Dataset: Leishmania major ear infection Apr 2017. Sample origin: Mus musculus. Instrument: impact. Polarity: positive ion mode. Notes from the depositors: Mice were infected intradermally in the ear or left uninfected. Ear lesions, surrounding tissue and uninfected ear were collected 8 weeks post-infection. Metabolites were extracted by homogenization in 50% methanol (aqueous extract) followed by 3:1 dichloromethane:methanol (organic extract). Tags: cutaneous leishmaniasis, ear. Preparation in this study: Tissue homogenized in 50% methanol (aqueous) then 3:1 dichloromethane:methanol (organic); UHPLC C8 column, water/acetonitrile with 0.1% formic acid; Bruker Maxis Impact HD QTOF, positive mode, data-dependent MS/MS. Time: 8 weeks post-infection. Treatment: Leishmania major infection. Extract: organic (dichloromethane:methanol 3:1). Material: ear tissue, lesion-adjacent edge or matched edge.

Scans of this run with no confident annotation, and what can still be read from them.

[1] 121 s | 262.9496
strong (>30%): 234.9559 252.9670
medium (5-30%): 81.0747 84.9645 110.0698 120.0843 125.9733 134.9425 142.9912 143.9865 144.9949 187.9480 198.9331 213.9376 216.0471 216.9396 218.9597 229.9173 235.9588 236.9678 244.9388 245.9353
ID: Neutral losses: H2O to 244.9388, CO to 234.9559, CO2 to 218.9597, CH2O2 + H2O to 198.9331.

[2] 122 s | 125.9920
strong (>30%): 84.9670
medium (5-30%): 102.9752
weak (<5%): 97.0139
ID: Reads as inorganic or metal-containing ion. Estimated probability 0.80.

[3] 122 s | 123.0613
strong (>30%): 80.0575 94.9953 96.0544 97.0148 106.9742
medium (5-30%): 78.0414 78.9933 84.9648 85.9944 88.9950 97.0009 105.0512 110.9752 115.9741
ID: Neutral losses: H2O to 105.0512, CH3NO to 78.0414.

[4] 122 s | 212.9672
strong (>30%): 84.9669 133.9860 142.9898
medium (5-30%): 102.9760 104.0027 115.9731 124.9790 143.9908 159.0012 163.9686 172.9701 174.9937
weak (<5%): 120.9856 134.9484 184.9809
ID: Reads as inorganic or metal-containing ion. Estimated probability 0.80.

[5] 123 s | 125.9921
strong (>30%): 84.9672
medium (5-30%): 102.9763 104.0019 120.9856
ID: Reads as inorganic or metal-containing ion. Estimated probability 0.80.

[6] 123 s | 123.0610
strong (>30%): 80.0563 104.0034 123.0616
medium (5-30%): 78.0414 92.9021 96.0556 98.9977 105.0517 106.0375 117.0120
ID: Neutral losses: H2O to 105.0517, HNCO to 80.0563.

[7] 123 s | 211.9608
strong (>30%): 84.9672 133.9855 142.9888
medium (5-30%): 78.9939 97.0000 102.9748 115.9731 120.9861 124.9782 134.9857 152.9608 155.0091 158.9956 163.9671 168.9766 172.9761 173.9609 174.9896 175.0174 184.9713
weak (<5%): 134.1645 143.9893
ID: Reads as inorganic or metal-containing ion. Estimated probability 0.80.

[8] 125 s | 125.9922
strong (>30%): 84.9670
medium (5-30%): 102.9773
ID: Reads as inorganic or metal-containing ion. Estimated probability 0.80.

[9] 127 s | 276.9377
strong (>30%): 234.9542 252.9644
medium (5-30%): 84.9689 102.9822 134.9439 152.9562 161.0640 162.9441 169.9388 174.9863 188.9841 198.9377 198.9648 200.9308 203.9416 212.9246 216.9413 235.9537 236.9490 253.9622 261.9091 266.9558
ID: Reads as inorganic or metal-containing ion. This scan alone may not settle the call. Estimated probability 0.76.

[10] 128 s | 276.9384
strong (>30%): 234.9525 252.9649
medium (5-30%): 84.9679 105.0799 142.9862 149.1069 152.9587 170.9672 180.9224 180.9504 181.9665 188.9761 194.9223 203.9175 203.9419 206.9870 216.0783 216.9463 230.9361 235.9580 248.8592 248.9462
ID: Reads as inorganic or metal-containing ion. This scan alone may not settle the call. Estimated probability 0.74.

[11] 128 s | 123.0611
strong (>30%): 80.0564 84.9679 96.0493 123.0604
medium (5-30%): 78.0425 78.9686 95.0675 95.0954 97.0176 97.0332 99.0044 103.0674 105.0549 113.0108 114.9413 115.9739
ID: Neutral losses: HNCO to 80.0564.

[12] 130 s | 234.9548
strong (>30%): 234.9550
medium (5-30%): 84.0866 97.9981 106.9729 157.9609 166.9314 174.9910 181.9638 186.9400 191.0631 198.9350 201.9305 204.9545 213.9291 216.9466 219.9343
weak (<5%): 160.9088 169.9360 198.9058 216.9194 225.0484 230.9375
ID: Neutral losses: H2O to 216.9466, 2 H2O to 198.9350.

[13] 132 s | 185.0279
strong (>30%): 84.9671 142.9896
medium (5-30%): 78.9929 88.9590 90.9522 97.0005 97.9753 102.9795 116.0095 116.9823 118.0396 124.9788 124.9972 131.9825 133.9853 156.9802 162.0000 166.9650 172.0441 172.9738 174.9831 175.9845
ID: Reads as inorganic or metal-containing ion. This scan alone may not settle the call. Estimated probability 0.78.

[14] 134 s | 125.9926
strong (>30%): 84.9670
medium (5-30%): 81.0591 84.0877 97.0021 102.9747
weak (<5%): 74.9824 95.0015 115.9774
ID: Reads as inorganic or metal-containing ion. Estimated probability 0.80.

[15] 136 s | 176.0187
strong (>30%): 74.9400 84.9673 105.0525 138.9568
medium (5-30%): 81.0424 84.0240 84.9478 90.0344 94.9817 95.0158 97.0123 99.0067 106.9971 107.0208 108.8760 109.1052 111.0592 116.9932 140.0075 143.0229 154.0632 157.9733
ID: Not annotated.

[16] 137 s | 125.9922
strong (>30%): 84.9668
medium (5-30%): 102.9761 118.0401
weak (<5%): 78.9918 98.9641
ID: Reads as inorganic or metal-containing ion. Estimated probability 0.80.

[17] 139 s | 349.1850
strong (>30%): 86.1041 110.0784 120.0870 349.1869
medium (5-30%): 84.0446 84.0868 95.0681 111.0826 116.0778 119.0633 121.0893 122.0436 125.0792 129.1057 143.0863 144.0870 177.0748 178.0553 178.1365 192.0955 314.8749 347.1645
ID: Unknown.

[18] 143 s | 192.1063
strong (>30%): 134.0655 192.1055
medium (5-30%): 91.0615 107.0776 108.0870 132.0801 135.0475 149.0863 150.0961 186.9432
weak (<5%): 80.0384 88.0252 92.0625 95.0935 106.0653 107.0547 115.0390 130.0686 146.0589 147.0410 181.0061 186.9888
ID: Neutral losses: C2H2O to 150.0961.

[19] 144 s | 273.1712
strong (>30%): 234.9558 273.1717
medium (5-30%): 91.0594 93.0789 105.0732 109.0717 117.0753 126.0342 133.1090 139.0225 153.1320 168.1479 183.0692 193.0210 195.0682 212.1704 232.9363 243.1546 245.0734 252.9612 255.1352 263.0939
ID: Unknown.

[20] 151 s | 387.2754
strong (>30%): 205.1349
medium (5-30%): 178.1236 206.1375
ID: Best ion formula, uncertain: C20H36N4NaO2+. Estimated probability 0.78.

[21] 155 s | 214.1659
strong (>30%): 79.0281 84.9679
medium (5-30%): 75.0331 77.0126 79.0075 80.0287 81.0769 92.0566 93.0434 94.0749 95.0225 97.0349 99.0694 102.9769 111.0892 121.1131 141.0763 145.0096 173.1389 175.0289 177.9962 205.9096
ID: No confident match or formula.

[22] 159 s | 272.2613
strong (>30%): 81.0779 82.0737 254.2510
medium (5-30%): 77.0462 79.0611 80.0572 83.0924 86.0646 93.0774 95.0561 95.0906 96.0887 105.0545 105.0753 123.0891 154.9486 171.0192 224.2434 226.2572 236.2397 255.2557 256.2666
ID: Neutral losses: H2O to 254.2510, 2 H2O to 236.2397, CH2O2 to 226.2572.
